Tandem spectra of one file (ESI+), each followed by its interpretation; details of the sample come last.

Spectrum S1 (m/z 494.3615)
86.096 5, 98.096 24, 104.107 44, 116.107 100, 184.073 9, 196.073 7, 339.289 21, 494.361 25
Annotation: Ion C25H53NO6P+, likely [M+H]+ of C25H52NO6P; structure open. Likely class: Glycerophospholipids. (p = 0.79). tR 301 s.
Peak assignments: 494.361 = C25H53NO6P+ (precursor); 339.289 = C21H39O3+; 196.073 = C6H15NO4P+; 116.107 = C6H14NO+; 104.107 = C5H14NO+; 98.096 = C6H12N+; 86.096 = C5H12N+
Candidates for C25H52NO6P [M+H]+, with the chance of each: CCCCCCCCCCCCCCCCOCC(O)COP(=O)([O-])OC1CC[N+](C)(C)C1 (in silico) (0.06); not listed (0.94)

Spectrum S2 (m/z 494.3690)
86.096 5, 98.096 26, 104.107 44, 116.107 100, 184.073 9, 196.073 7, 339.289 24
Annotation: Low-mass fragments fit 104.107 C5H14NO+, 98.096 C6H12N+. tR 301 s.

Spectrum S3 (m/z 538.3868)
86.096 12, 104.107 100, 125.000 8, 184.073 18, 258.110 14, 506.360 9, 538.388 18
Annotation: Likely the lipid LPC 19:0 (C27H56NO7P, [M+H]+). (p = 0.76). tR 306 s.
Peak assignments: 538.388 = C27H57NO7P+ (precursor); 506.360 = C26H53NO6P+; 258.110 = C8H21NO6P+; 125.000 = C2H6O4P+; 104.107 = C5H14NO+; 86.096 = C5H12N+

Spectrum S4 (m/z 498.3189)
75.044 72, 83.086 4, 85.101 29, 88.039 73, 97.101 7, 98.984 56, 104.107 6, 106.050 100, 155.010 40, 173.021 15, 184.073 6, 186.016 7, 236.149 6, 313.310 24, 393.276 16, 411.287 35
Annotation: A weak lead: LPS O-17:0, C23H48NO8P, [M+H]+. (p = 0.81). tR 306 s.
Peak assignments: 411.287 = C20H44O6P+; 393.276 = C20H42O5P+; 313.310 = C20H41O2+; 236.149 = C10H22NO5+; 186.016 = C3H9NO6P+; 173.021 = C3H10O6P+; 155.010 = C3H8O5P+; 106.050 = C3H8NO3+; 104.107 = C5H14NO+; 98.984 = H4O4P+; 97.101 = C7H13+; 88.039 = C3H6NO2+; 85.101 = C6H13+; 83.086 = C6H11+; 75.044 = C3H7O2+

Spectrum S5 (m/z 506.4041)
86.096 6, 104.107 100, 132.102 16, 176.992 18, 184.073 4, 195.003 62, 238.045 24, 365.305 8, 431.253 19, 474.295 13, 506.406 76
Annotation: Low-mass fragments fit 104.107 C5H14NO+, 86.096 C5H12N+. tR 306 s.

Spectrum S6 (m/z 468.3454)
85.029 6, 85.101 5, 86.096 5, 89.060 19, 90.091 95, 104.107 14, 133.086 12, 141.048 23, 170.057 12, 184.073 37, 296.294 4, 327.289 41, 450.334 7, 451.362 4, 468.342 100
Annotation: Ion C23H51NO6P+, likely [M+H]+ of C23H50NO6P; structure open. Likely class: Glycerophospholipids. (p = 0.79). tR 306 s.
Peak assignments: 468.342 = C23H51NO6P+ (precursor); 450.334 = C23H49NO5P+; 327.289 = C20H39O3+; 296.294 = C19H38NO+; 170.057 = C4H13NO4P+; 104.107 = C5H14NO+; 90.091 = C4H12NO+; 86.096 = C5H12N+; 85.101 = C6H13+; 85.029 = C4H5O2+

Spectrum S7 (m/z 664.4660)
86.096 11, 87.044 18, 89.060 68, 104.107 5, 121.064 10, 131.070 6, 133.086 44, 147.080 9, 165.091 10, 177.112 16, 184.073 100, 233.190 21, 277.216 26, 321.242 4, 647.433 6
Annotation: Low-mass fragments fit 89.060 C4H9O2+, 87.044 C4H7O2+, 86.096 C5H12N+. tR 308 s.

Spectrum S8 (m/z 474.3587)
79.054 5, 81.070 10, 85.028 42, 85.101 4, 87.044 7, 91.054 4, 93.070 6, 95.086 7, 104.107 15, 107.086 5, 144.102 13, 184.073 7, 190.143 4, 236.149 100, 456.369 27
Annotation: The ion is C29H48NO4+. tR 310 s.

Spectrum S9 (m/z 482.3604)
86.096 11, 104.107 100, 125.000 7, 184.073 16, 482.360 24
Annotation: Likely the lipid LPC O-16:0 (C24H52NO6P, [M+H]+). (p = 0.84). tR 311 s.
Peak assignments: 482.360 = C24H53NO6P+ (precursor); 125.000 = C2H6O4P+; 104.107 = C5H14NO+; 86.096 = C5H12N+

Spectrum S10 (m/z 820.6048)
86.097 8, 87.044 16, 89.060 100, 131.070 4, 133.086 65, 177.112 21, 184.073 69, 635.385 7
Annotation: Low-mass fragments fit 89.060 C4H9O2+, 87.044 C4H7O2+, 86.097 C5H12N+. tR 311 s.

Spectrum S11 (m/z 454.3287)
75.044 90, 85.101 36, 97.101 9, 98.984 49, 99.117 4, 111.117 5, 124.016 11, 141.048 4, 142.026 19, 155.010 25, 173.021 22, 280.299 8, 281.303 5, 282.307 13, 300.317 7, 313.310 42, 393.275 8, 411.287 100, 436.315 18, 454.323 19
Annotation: A weak lead: LPE O-17:0, C22H48NO6P, [M+H]+. (p = 0.54). tR 312 s.
Peak assignments: 411.287 = C20H44O6P+; 393.275 = C20H42O5P+; 313.310 = C20H41O2+; 280.299 = C19H38N+; 173.021 = C3H10O6P+; 155.010 = C3H8O5P+; 142.026 = C2H9NO4P+; 124.016 = C2H7NO3P+; 111.117 = C8H15+; 99.117 = C7H15+; 98.984 = H4O4P+; 97.101 = C7H13+; 85.101 = C6H13+; 75.044 = C3H7O2+

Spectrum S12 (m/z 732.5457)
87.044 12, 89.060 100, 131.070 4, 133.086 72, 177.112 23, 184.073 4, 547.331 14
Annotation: [M+NH4]+ of C36H74O13; a weak lead is CCCCCCCCCCCCOCCOCCOCCOCCOCCOCCOCCOCCOCCOCCOCCOCCO or something close to it. (p = 0.53). tR 312 s.
Peak assignments: 547.331 = C24H51O13+; 177.112 = C8H17O4+; 133.086 = C6H13O3+; 131.070 = C6H11O3+; 89.060 = C4H9O2+; 87.044 = C4H7O2+
Candidates for C36H74O13 [M+NH4]+, with the chance of each: CCCCCCCCCCCCOCCOCCOCCOCCOCCOCCOCCOCCOCCOCCOCCOCCO (0.53); not listed (0.47)

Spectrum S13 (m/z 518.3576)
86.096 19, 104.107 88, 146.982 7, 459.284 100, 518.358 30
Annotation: Likely the lipid LPC O-17:0 (C25H54NO6P, [M+Na]+). (p = 0.74). tR 313 s.
Peak assignments: 518.358 = C25H54NNaO6P+ (precursor); 459.284 = C22H45NaO6P+; 146.982 = C2H5NaO4P+; 104.107 = C5H14NO+; 86.096 = C5H12N+

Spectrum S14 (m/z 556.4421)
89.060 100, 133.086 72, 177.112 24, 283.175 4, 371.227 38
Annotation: [M+NH4]+ of C28H58O9; probably Octaethylene glycol monododecyl ether, CCCCCCCCCCCCOCCOCCOCCOCCOCCOCCOCCOCCO or a near isomer. Likely class: Organooxygen compounds. (p = 0.75). tR 315 s.
Peak assignments: 371.227 = C16H35O9+; 283.175 = C12H27O7+; 177.112 = C8H17O4+; 133.086 = C6H13O3+; 89.060 = C4H9O2+
Candidates for C28H58O9 [M+NH4]+, with the chance of each: Octaethylene glycol monododecyl ether, CCCCCCCCCCCCOCCOCCOCCOCCOCCOCCOCCOCCO (0.75); not listed (0.25)

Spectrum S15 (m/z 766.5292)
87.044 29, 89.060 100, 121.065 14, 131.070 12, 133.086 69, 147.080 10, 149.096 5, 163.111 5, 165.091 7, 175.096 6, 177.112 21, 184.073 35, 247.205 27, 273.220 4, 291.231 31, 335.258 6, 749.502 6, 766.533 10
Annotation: Low-mass fragments fit 89.060 C4H9O2+, 87.044 C4H7O2+. tR 317 s.

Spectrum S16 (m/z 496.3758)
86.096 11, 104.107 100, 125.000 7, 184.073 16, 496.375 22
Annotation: Likely the lipid LPC O-17:0 (C25H54NO6P, [M+H]+). (p = 0.80). tR 318 s.
Peak assignments: 496.375 = C25H55NO6P+ (precursor); 125.000 = C2H6O4P+; 104.107 = C5H14NO+; 86.096 = C5H12N+

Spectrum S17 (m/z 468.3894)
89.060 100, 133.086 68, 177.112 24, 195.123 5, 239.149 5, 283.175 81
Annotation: Ion C24H54NO7+, likely [M+NH4]+ of C24H50O7; structure open. Likely class: Organooxygen compounds. (p = 0.84). tR 319 s.
Peak assignments: 283.175 = C12H27O7+; 239.149 = C10H23O6+; 195.123 = C8H19O5+
Candidates for C24H50O7 [M+NH4]+, with the chance of each: Hexaethylene glycol monododecyl ether, CCCCCCCCCCCCOCCOCCOCCOCCOCCOCCO (0.38); CCCCCCCCCCC(C)OCCOCCOCCOCCOCCOCCO (in silico) (0.05); not listed (0.57)

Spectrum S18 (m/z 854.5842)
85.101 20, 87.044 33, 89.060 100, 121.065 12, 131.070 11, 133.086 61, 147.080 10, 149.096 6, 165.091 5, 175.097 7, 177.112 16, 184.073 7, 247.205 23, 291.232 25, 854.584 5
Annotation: [M+NH4]+ of C43H80O15; a weak lead is CCCCCCCCCc1ccc(OCCOCCOCCOCCOCCOCCOCCOCCOCCOCCOCCOCCOCCOCCO)cc1 or something close to it. (p = 0.52). tR 319 s.
Peak assignments: 854.584 = C43H84NO15+ (precursor); 291.232 = C19H31O2+; 247.205 = C17H27O+; 177.112 = C8H17O4+; 175.097 = C8H15O4+; 165.091 = C10H13O2+; 149.096 = C10H13O+; 147.080 = C10H11O+; 133.086 = C6H13O3+; 131.070 = C6H11O3+; 121.065 = C8H9O+; 89.060 = C4H9O2+; 87.044 = C4H7O2+; 85.101 = C6H13+
Candidates for C43H80O15 [M+NH4]+, with the chance of each: CCCCCCCCCc1ccc(OCCOCCOCCOCCOCCOCCOCCOCCOCCOCCOCCOCCOCCOCCO)cc1 (0.33); CCC(C)CCC(CC)c1ccc(OCCOCCOCCOCCOCCOCCOCCOCCOCCOCCOCCOCCOCCOCCO)cc1 (0.06); CCCCCCC(C)(C)c1ccc(OCCOCCOCCOCCOCCOCCOCCOCCOCCOCCOCCOCCOCCOCCO)cc1 (0.04); not listed (0.57)

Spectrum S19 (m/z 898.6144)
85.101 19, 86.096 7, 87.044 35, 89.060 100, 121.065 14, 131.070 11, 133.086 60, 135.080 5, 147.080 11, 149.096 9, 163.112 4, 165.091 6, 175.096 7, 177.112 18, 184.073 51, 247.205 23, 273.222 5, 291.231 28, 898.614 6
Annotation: Low-mass fragments fit 89.060 C4H9O2+, 87.044 C4H7O2+, 86.096 C5H12N+, 85.101 C6H13+. tR 321 s.

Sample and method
Organism: Tunicata
Mass spectrometer: 6545 Q-TOF LC/MS
Preparation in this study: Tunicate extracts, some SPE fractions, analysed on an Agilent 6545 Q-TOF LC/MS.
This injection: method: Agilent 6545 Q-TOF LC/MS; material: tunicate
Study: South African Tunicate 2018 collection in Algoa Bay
Tags: tunicate, Didemnum, lissoclinum, Proteobacteria, Natural Product, South African
Repository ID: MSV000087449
